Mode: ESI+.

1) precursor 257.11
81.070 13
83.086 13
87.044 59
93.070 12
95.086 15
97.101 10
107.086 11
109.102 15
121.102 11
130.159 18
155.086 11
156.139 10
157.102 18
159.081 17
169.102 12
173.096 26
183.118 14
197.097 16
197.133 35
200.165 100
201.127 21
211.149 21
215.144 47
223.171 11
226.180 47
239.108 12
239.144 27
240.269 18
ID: Fragments with one fitting formula: 169.102 C13H13+, 157.102 C12H13+, 155.086 C12H11+, 93.070 C7H9+, 87.044 C4H7O2+. Retention time: 570 s.

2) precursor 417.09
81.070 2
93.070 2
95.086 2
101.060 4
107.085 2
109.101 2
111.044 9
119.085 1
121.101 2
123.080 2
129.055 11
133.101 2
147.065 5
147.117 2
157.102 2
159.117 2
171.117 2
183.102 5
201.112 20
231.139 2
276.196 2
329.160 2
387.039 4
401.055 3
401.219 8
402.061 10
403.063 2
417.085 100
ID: Fragments with one fitting formula: 171.117 C13H15+, 159.117 C12H15+, 157.102 C12H13+, 147.117 C11H15+, 133.101 C10H13+, 121.101 C9H13+, 119.085 C9H11+, 109.101 C8H13+, 107.085 C8H11+, 95.086 C7H11+, 93.070 C7H9+, 81.070 C6H9+. Retention time: 571 s.

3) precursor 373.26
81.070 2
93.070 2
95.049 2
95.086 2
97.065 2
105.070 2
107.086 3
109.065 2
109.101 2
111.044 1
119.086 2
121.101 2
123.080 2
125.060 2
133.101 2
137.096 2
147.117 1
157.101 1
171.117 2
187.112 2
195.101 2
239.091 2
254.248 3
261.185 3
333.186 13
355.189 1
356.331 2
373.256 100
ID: Fragments with one fitting formula: 171.117 C13H15+, 157.101 C12H13+, 147.117 C11H15+, 133.101 C10H13+, 121.101 C9H13+, 119.086 C9H11+, 109.101 C8H13+, 107.086 C8H11+, 105.070 C8H9+, 95.086 C7H11+, 93.070 C7H9+, 81.070 C6H9+. Retention time: 572 s.

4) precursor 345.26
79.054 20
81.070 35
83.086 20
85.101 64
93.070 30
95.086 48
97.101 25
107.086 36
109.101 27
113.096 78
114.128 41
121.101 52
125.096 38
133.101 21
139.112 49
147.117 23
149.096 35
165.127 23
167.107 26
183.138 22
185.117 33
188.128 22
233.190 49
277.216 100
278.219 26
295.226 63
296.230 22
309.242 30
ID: Fragments with one fitting formula: 147.117 C11H15+, 133.101 C10H13+, 121.101 C9H13+, 114.128 C7H16N+, 109.101 C8H13+, 107.086 C8H11+, 97.101 C7H13+, 95.086 C7H11+, 93.070 C7H9+, 85.101 C6H13+, 83.086 C6H11+, 81.070 C6H9+, 79.054 C6H7+. Retention time: 576 s.

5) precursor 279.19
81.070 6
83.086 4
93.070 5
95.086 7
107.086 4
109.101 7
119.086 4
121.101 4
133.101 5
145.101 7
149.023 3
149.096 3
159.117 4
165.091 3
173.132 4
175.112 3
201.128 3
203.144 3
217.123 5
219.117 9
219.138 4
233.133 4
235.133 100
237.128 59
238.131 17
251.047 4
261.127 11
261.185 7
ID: Fragments with one fitting formula: 145.101 C11H13+, 109.101 C8H13+, 95.086 C7H11+, 81.070 C6H9+. Retention time: 577 s.

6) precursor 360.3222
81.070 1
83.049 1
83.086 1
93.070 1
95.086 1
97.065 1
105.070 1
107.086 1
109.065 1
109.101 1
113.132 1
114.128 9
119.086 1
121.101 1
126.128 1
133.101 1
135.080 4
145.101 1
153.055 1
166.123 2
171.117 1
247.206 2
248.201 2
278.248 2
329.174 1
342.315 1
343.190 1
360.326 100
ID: Fragments with one fitting formula: 145.101 C11H13+, 133.101 C10H13+, 126.128 C8H16N+, 121.101 C9H13+, 119.086 C9H11+, 114.128 C7H16N+, 113.132 C8H17+, 109.101 C8H13+, 107.086 C8H11+, 105.070 C8H9+, 95.086 C7H11+, 93.070 C7H9+, 83.086 C6H11+, 81.070 C6H9+. Retention time: 579 s.

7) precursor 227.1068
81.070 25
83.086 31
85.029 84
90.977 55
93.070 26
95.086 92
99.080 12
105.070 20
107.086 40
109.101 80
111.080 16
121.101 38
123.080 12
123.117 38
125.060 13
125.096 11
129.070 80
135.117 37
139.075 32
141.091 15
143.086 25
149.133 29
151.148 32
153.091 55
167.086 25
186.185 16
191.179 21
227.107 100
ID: Fragments with one fitting formula: 149.133 C11H17+, 143.086 C11H11+, 129.070 C10H9+, 121.101 C9H13+, 107.086 C8H11+, 105.070 C8H9+, 95.086 C7H11+, 93.070 C7H9+, 81.070 C6H9+. Retention time: 580 s.

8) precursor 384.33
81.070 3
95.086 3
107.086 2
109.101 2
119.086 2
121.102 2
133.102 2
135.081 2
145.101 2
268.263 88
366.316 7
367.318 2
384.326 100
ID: Unassigned. Retention time: 582 s.

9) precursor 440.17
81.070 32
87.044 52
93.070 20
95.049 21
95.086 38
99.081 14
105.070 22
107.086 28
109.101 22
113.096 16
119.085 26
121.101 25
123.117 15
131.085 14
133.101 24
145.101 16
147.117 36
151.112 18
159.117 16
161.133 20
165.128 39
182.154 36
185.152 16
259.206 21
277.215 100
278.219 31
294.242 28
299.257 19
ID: Fragments with one fitting formula: 161.133 C12H17+, 159.117 C12H15+, 147.117 C11H15+, 145.101 C11H13+, 133.101 C10H13+, 131.085 C10H11+, 123.117 C9H15+, 121.101 C9H13+, 119.085 C9H11+, 109.101 C8H13+, 107.086 C8H11+, 105.070 C8H9+, 95.086 C7H11+, 93.070 C7H9+, 87.044 C4H7O2+, 81.070 C6H9+. Retention time: 584 s.

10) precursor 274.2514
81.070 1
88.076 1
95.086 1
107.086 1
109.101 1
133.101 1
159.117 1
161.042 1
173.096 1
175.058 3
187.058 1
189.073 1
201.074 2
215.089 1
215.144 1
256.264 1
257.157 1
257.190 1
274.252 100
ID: Fragments with one fitting formula: 159.117 C12H15+, 133.101 C10H13+, 109.101 C8H13+, 107.086 C8H11+, 95.086 C7H11+, 81.070 C6H9+. Retention time: 585 s.

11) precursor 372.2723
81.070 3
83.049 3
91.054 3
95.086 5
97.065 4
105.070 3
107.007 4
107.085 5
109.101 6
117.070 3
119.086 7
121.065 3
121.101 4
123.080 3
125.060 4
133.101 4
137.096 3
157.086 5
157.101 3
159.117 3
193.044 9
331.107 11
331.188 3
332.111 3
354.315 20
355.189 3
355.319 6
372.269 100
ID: Fragments with one fitting formula: 159.117 C12H15+, 157.101 C12H13+, 133.101 C10H13+, 121.101 C9H13+, 119.086 C9H11+, 117.070 C9H9+, 109.101 C8H13+, 107.085 C8H11+, 105.070 C8H9+, 95.086 C7H11+, 91.054 C7H7+, 81.070 C6H9+. Often a marker: 91.054 (benzyl or tropylium); isomers are possible. Retention time: 587 s.

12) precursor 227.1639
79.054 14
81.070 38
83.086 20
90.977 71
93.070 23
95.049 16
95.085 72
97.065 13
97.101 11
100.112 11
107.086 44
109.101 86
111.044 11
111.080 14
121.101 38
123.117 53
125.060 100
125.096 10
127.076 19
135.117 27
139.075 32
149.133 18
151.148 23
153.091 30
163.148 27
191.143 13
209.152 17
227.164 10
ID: Fragments with one fitting formula: 163.148 C12H19+, 151.148 C11H19+, 149.133 C11H17+, 135.117 C10H15+, 123.117 C9H15+, 121.101 C9H13+, 109.101 C8H13+, 107.086 C8H11+, 97.101 C7H13+, 95.085 C7H11+, 93.070 C7H9+, 83.086 C6H11+, 81.070 C6H9+, 79.054 C6H7+. Retention time: 588 s.

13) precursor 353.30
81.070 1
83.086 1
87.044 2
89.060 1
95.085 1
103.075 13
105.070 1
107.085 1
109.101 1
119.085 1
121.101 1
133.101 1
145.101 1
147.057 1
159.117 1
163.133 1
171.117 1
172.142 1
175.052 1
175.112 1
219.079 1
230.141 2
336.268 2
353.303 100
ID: Fragments with one fitting formula: 133.101 C10H13+, 119.085 C9H11+, 109.101 C8H13+, 107.085 C8H11+, 95.085 C7H11+, 87.044 C4H7O2+, 81.070 C6H9+. Retention time: 588 s.

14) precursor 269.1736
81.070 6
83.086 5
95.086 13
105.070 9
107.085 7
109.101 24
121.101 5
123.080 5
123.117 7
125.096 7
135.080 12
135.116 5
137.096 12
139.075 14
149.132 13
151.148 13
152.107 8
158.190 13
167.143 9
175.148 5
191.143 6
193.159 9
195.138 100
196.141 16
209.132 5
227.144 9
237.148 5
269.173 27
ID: Fragments with one fitting formula: 151.148 C11H19+, 149.132 C11H17+, 123.117 C9H15+, 109.101 C8H13+, 107.085 C8H11+, 105.070 C8H9+, 95.086 C7H11+, 83.086 C6H11+, 81.070 C6H9+. Retention time: 588 s.

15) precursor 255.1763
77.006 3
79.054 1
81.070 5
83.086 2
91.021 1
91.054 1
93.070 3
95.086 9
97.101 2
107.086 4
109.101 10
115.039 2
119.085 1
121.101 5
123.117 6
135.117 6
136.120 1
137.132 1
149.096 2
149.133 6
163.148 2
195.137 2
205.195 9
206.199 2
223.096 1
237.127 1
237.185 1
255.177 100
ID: Fragments with one fitting formula: 163.148 C12H19+, 149.133 C11H17+, 135.117 C10H15+, 123.117 C9H15+, 121.101 C9H13+, 109.101 C8H13+, 107.086 C8H11+, 97.101 C7H13+, 95.086 C7H11+, 93.070 C7H9+, 83.086 C6H11+, 81.070 C6H9+, 79.054 C6H7+. Retention time: 589 s.

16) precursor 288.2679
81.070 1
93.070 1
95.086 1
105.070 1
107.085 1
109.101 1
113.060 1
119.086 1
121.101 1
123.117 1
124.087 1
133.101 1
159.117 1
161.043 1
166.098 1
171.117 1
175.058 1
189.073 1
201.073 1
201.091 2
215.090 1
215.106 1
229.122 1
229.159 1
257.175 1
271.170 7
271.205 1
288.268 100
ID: Fragments with one fitting formula: 159.117 C12H15+, 133.101 C10H13+, 123.117 C9H15+, 121.101 C9H13+, 119.086 C9H11+, 109.101 C8H13+, 107.085 C8H11+, 105.070 C8H9+, 95.086 C7H11+, 93.070 C7H9+, 81.070 C6H9+. Retention time: 598 s.

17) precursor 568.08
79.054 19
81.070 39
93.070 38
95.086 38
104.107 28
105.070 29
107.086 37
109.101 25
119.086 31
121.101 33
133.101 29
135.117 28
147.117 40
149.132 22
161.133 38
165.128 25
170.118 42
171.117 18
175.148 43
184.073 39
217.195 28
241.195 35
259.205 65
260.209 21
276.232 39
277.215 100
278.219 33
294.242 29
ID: Fragments with one fitting formula: 171.117 C13H15+, 161.133 C12H17+, 149.132 C11H17+, 147.117 C11H15+, 135.117 C10H15+, 133.101 C10H13+, 121.101 C9H13+, 119.086 C9H11+, 109.101 C8H13+, 107.086 C8H11+, 105.070 C8H9+, 104.107 C5H14NO+, 95.086 C7H11+, 93.070 C7H9+, 81.070 C6H9+, 79.054 C6H7+. Often a marker: 104.107 (choline); isomers are possible. Retention time: 598 s.

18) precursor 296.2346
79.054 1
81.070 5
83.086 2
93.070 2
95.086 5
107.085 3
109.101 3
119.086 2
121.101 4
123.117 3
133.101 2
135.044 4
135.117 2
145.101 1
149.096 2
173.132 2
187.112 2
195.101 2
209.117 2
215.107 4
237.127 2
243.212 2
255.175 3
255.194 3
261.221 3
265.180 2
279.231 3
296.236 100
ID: Fragments with one fitting formula: 173.132 C13H17+, 145.101 C11H13+, 135.117 C10H15+, 133.101 C10H13+, 123.117 C9H15+, 121.101 C9H13+, 119.086 C9H11+, 109.101 C8H13+, 107.085 C8H11+, 95.086 C7H11+, 93.070 C7H9+, 83.086 C6H11+, 81.070 C6H9+, 79.054 C6H7+. Retention time: 599 s.

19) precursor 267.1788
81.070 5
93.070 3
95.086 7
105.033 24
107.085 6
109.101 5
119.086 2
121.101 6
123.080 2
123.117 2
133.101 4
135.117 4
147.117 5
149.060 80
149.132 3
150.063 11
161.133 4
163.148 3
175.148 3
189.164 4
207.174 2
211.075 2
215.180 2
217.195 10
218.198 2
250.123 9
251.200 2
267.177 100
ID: Fragments with one fitting formula: 147.117 C11H15+, 135.117 C10H15+, 121.101 C9H13+, 109.101 C8H13+, 107.085 C8H11+, 95.086 C7H11+, 81.070 C6H9+. Retention time: 600 s.

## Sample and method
Source given for the study: environmental samples
Mass spectrometer: Q Exactive
Preparation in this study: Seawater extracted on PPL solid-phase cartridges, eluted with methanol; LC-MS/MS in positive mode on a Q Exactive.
Method: positive mode
Extract: PPL solid-phase extraction
Material: seawater dissolved organic matter
Data set: Marine DOM Hawaii K-Bay Survey
